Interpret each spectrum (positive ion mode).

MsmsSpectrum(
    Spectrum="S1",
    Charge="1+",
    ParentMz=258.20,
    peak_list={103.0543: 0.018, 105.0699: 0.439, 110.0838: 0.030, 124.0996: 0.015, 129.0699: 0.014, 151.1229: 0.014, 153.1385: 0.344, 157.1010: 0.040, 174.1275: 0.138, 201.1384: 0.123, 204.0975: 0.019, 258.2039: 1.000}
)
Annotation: By mass alone: 153.1385 C9H17N2+. Eluted at 759 s.

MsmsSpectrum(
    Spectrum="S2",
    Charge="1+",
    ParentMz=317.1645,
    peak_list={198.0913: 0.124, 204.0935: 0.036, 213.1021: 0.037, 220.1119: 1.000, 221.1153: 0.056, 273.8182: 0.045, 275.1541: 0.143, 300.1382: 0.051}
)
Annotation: Not annotated. Eluted at 824 s.

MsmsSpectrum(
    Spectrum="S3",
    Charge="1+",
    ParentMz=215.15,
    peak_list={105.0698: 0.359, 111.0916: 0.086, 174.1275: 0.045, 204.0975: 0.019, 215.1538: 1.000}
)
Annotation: By mass alone: 111.0916 C6H11N2+, 105.0698 C8H9+. Eluted at 714 s.

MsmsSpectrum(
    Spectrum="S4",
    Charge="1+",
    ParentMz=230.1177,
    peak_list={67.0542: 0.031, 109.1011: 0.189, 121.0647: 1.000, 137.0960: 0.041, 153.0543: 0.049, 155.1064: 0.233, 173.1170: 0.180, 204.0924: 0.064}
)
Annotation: By mass alone: 121.0647 C8H9O+, 109.1011 C8H13+. Eluted at 737 s.

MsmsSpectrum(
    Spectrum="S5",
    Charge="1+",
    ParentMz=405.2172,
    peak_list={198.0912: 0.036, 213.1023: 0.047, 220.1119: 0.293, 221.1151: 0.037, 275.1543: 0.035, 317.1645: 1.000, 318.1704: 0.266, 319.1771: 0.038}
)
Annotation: Not annotated. Eluted at 823 s.

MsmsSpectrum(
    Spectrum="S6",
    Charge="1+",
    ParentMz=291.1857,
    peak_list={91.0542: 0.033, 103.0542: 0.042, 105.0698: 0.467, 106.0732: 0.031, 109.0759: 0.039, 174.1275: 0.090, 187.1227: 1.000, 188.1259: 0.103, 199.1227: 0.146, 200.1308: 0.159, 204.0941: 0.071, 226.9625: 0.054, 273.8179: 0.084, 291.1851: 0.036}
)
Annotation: By mass alone: 105.0698 C8H9+. Eluted at 821 s.

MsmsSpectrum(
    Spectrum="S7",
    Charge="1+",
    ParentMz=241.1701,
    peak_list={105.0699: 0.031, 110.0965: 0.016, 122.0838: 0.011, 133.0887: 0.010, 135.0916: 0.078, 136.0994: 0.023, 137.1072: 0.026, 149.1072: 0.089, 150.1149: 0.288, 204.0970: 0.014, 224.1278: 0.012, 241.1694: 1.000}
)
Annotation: By mass alone: 149.1072 C9H13N2+, 137.1072 C8H13N2+, 135.0916 C8H11N2+, 110.0965 C7H12N+, 105.0699 C8H9+. Eluted at 715 s.

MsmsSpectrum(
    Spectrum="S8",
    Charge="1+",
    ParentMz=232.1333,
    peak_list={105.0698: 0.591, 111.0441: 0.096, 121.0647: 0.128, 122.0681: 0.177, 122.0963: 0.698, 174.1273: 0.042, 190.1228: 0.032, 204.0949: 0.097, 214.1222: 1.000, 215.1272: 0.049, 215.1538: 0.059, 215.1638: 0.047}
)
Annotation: By mass alone: 122.0963 C8H12N+, 121.0647 C8H9O+, 111.0441 C6H7O2+, 105.0698 C8H9+. Eluted at 729 s.

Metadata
Species named by the depositors: Bacteria
Acquired on: LTQ Orbitrap
Study design: Spore-forming bacteria isolated from marine sediments were fermented and their ethyl acetate extracts profiled by LC-HRMS/MS. Molecular networking was used to compare secondary metabolite production between isolation locations and strains, with medium blanks as controls.
Medium: ISP-2 broth with sea salt
Method: LTQ Orbitrap positive mode
Strain: isolate KP121
Material: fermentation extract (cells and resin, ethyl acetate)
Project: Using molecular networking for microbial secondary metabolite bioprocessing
